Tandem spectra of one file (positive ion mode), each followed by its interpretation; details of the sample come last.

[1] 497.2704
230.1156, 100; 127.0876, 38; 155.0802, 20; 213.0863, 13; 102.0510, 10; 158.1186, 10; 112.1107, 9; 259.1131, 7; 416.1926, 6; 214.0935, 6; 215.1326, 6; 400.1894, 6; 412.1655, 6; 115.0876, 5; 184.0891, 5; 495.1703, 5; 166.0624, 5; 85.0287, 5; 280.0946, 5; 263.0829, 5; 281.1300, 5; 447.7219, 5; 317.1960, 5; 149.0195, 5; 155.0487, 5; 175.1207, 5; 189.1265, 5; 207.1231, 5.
Tentatively CCC(C)C(NC(=O)C1CCCN1C(=O)CN)C(=O)N1CCCC1C(=O)NC(CC(N)=O)C(=O)O or a related isomer (C22H36N6O7, [M+H]+). Likely class: Polypeptides. This scan alone may not settle the call. Confidence 0.51. RT = 2.3 min.
Ranked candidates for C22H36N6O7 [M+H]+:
CCC(C)C(NC(=O)C1CCCN1C(=O)CN)C(=O)N1CCCC1C(=O)NC(CC(N)=O)C(=O)O 27%
CC(C)CC(NC(=O)C1CCCN1C(=O)CN)C(=O)N1CCCC1C(=O)NC(CC(N)=O)C(=O)O (in silico) 8%
none of these 65%

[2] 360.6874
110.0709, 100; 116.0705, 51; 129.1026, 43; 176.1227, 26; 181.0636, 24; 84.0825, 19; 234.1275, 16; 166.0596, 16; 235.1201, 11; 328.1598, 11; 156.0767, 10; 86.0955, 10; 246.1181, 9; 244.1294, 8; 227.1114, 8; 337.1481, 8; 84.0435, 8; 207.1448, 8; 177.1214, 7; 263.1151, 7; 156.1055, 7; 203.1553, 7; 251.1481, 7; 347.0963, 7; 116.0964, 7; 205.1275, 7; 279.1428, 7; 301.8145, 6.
Low-mass fragments fit 116.0705 C5H10NO2+, 86.0955 C5H12N+, 84.0825 C5H10N+. Formula: undetermined. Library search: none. RT = 2.1 min

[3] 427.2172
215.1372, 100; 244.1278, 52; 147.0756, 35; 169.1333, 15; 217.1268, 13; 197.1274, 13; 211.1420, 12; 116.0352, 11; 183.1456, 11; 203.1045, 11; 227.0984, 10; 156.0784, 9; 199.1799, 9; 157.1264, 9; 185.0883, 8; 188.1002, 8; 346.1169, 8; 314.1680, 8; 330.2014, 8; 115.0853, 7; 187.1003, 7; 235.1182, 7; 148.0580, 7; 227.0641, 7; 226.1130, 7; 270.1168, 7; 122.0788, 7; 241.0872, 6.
Tentative composition C19H31N4O7+. This scan alone may not settle the call. Confidence 0.72. RT = 2.4 min

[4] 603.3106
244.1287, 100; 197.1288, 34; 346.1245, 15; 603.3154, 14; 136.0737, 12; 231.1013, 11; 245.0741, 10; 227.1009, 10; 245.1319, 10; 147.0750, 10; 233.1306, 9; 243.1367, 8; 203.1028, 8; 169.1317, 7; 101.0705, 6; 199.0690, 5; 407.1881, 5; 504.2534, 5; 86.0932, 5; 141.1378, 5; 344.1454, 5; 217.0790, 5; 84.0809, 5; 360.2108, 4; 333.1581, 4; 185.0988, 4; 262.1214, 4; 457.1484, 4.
Fragment formulas: 244.1287 C10H18N3O4+, 197.1288 C10H17N2O2+, 101.0705 C4H9N2O+. [M+H]+ of C29H42N6O8; probably CC(C)C(N)C(=O)N1CCCC1C(=O)NC(Cc1ccc(O)cc1)C(=O)N1CCCC1C(=O)NC(CCC(N)=O)C(=O)O or a near isomer. Confidence 0.71. RT = 2.5 min.
Ranked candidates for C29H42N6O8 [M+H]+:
CC(C)C(N)C(=O)N1CCCC1C(=O)NC(Cc1ccc(O)cc1)C(=O)N1CCCC1C(=O)NC(CCC(N)=O)C(=O)O 71%
none of these 29%

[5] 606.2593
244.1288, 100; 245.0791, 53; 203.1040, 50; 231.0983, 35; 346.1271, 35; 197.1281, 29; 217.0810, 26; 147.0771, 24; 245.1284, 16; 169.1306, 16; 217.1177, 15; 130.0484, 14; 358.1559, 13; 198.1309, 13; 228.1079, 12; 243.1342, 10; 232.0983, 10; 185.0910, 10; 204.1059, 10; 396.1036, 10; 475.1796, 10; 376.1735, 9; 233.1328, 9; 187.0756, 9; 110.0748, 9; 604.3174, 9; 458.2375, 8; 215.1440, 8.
Fragment formulas: 244.1288 C10H18N3O4+, 231.0983 C9H15N2O5+, 203.1040 C8H15N2O4+. Likely formula C24H39N5O13 ([M+H]+, ion C24H40N5O13+). Confidence 0.77. RT = 2.5 min

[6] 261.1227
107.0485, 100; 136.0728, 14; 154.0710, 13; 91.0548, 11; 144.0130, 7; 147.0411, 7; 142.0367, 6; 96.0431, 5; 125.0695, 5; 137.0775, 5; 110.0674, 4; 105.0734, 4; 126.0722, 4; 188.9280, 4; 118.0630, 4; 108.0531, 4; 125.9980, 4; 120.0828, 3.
[M+H]+ of C14H16N2O3; probably cyclo(tyrosyl-prolyl), O=C1NC(Cc2ccc(O)cc2)C(=O)N2CCCC12 or a near isomer. Likely class: Carboxylic acids and derivatives. This scan alone may not settle the call. Confidence 0.85. RT = 1.6 min.
Ranked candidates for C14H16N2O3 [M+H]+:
cyclo(tyrosyl-prolyl), O=C1NC(Cc2ccc(O)cc2)C(=O)N2CCCC12 85%
none of these 15%

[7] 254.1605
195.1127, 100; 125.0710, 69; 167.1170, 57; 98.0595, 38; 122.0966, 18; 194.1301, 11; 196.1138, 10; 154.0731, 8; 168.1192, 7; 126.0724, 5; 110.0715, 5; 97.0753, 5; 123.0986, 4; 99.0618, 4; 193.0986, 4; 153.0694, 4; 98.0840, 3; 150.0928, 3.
Peaks explained: 195.1127 C10H15N2O2+, 125.0710 C6H9N2O+. Tentatively Verpacamide A, NC(N)=NCCCC1NC(=O)C2CCCN2C1=O or a related isomer (C11H19N5O2, [M+H]+). Likely class: Carboxylic acids and derivatives. Confidence 0.67. RT = 0.4 min.
Ranked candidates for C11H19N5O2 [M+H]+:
Verpacamide A, NC(N)=NCCCC1NC(=O)C2CCCN2C1=O 67%
none of these 33%

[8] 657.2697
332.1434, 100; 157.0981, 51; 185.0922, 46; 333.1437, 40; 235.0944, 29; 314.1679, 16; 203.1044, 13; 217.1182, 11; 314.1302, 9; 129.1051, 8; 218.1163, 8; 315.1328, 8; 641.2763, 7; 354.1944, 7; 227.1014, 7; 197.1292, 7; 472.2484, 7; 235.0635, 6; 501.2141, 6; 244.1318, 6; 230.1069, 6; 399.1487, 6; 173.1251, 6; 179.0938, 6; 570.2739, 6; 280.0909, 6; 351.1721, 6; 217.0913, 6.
Likely formula C27H40N6O13 ([M+H]+, ion C27H41N6O13+). This scan alone may not settle the call. Confidence 0.89. RT = 2.5 min.
Ranked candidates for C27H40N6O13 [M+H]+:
CC(C)C(NC(=O)C(CC(=O)O)NC(=O)C1CCC(=O)N1)C(=O)N1CCCC1C(=O)NC(CO)C(=O)NC(CCC(=O)O)C(=O)O (in silico) 18%
none of these 82%

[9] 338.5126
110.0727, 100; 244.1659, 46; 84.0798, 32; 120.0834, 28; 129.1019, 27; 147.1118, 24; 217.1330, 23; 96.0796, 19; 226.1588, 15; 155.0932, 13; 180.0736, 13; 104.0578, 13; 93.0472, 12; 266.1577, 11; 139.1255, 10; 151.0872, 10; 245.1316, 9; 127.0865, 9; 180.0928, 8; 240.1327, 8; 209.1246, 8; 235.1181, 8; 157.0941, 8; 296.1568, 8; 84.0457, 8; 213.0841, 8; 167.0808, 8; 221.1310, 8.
Low-mass fragments fit 84.0798 C5H10N+, 84.0457 C4H6NO+. Formula: undetermined. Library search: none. RT = 2.5 min

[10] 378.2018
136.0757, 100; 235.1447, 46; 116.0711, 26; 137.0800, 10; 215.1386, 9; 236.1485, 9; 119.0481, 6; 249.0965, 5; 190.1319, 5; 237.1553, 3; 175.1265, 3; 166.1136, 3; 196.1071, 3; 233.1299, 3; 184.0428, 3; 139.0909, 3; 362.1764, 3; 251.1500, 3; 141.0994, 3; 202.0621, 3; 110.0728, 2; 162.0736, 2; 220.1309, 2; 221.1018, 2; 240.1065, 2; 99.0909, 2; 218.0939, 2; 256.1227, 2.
Fragment formulas: 235.1447 C13H19N2O2+, 136.0757 C8H10NO+. [M+H]+ of C19H27N3O5; probably Tyr-Val-Pro, CC(C)C(NC(=O)C(N)Cc1ccc(O)cc1)C(=O)N1CCCC1C(=O)O or a near isomer. Likely class: Carboxylic acids and derivatives. Confidence 0.76. RT = 2.2 min.
Ranked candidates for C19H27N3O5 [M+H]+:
Tyr-Val-Pro, CC(C)C(NC(=O)C(N)Cc1ccc(O)cc1)C(=O)N1CCCC1C(=O)O 76%
none of these 24%

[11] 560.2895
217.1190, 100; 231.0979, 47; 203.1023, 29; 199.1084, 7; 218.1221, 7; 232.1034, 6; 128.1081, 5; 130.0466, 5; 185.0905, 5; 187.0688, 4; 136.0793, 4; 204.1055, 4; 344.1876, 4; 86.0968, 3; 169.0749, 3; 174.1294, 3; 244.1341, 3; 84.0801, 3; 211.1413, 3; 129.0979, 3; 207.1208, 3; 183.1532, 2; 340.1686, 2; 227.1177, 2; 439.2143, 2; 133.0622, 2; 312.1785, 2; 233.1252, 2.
Likely formula C24H41N5O10 ([M+H]+, ion C24H42N5O10+). Likely class: Polypeptides. This scan alone may not settle the call. Confidence 0.92. RT = 2.6 min.
Ranked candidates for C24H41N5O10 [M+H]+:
CCC(C)C(NC(=O)C(CCC(=O)O)NC(=O)C(N)C(C)O)C(=O)N1CCCC1C(=O)NC(C(=O)O)C(C)O (in silico) 11%
CC(C)CC(NC(=O)C(CCC(=O)O)NC(=O)C(N)C(C)O)C(=O)N1CCCC1C(=O)NC(C(=O)O)C(C)O (in silico) 7%
none of these 82%

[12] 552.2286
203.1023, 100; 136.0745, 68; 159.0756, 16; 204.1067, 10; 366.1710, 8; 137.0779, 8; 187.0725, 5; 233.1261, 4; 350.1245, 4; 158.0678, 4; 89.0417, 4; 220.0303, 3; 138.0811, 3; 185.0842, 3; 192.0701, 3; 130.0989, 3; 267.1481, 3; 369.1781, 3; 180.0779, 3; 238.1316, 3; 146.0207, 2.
Main product ions: 203.1023 C8H15N2O4+, 136.0745 C8H10NO+. Tentatively CC(NC(=O)C(N)CC(=O)O)C(=O)NC(Cc1ccc(O)cc1)C(=O)N1CCCC1C(=O)NC(CO)C(=O)O or a related isomer (C24H33N5O10, [M+H]+). Likely class: Polypeptides. Confidence 0.54. RT = 1.4 min.
Ranked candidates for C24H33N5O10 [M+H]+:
CC(NC(=O)C(N)CC(=O)O)C(=O)NC(Cc1ccc(O)cc1)C(=O)N1CCCC1C(=O)NC(CO)C(=O)O 54%
none of these 46%

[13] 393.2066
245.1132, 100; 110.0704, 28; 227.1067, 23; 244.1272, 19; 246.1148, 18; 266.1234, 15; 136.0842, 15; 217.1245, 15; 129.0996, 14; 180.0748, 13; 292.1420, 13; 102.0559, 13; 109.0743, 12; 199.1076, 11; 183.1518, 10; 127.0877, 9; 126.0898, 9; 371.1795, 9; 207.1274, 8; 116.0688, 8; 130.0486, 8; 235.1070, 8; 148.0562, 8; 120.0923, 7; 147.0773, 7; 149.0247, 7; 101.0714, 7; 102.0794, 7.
Low-mass fragments fit 116.0688 C5H10NO2+, 102.0559 C4H8NO2+, 101.0714 C4H9N2O+. Formula: undetermined. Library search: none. RT = 2.5 min

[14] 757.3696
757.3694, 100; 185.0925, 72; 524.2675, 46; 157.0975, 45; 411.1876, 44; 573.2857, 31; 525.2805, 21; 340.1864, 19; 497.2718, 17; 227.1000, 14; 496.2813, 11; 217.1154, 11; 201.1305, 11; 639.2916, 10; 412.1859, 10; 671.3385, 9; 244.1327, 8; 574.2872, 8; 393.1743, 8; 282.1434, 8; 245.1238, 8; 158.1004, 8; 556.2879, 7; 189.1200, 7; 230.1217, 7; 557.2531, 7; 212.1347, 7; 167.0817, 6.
Likely formula C32H52N8O13 ([M+H]+, ion C32H53N8O13+). This scan alone may not settle the call. Confidence 0.71. RT = 2.7 min

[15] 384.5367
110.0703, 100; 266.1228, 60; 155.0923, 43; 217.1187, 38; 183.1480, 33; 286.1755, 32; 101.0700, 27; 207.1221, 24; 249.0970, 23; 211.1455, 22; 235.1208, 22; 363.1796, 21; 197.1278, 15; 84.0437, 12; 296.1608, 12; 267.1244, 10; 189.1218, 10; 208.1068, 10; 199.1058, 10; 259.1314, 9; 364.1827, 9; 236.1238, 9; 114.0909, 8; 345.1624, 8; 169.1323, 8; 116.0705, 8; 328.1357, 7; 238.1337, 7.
Low-mass fragments fit 116.0705 C5H10NO2+, 101.0700 C4H9N2O+. Formula: undetermined. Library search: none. RT = 2.3 min

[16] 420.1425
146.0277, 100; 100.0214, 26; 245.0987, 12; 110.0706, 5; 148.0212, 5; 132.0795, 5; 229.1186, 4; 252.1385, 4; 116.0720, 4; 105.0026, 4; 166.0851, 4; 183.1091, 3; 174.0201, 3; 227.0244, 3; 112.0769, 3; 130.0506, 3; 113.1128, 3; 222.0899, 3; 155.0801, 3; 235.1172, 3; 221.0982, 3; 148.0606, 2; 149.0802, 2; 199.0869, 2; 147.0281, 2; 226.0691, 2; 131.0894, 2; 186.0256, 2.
Likely formula C16H25N3O8S ([M+H]+, ion C16H26N3O8S+). Confidence 0.76. RT = 2.4 min

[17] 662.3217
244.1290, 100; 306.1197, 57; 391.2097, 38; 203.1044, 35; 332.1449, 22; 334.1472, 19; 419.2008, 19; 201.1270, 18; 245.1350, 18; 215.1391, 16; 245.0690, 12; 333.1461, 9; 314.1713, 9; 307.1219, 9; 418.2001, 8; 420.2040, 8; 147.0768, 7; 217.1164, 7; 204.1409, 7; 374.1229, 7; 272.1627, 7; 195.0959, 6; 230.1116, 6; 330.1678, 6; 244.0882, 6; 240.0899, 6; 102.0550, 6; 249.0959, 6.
Likely formula C29H43N9O9 ([M+H]+, ion C29H44N9O9+). Likely class: Polypeptides. This scan alone may not settle the call. Confidence 0.89. RT = 2.6 min.
Ranked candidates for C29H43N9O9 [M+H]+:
CC(C)CC(NC(=O)CNC(=O)C(Cc1cnc[nH]1)NC(=O)C1CCC(=O)N1)C(=O)N1CCCC1C(=O)NC(CCC(N)=O)C(=O)O (in silico) 9%
CCC(C)C(NC(=O)CNC(=O)C(Cc1cnc[nH]1)NC(=O)C1CCC(=O)N1)C(=O)N1CCCC1C(=O)NC(CCC(N)=O)C(=O)O (in silico) 7%
none of these 84%

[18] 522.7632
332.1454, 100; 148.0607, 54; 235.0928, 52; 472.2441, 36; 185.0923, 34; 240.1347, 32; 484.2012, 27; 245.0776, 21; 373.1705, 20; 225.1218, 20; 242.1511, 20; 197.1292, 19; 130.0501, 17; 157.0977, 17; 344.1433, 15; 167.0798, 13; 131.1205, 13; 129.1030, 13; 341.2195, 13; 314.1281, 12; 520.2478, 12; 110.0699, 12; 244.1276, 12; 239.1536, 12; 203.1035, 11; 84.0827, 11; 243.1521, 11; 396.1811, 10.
Formula: undetermined. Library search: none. RT = 2.4 min

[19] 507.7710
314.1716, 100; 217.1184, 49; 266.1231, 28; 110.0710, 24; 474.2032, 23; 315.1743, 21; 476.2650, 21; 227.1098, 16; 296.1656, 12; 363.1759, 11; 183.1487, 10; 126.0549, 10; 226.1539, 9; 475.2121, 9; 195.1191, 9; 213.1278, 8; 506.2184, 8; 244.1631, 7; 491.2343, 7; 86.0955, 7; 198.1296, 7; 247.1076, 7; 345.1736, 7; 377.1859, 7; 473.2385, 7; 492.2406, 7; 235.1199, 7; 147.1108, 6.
Low-mass fragments fit 147.1108 C6H15N2O2+, 86.0955 C5H12N+. Formula: undetermined. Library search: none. RT = 2.6 min

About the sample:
Acquired on: maXis
Setting: bioreactor
Time: 6 h
Treatment: Phenalanocholic acid
Project: Bile Acid Bioreactor Samples
Tags: Bile Acids
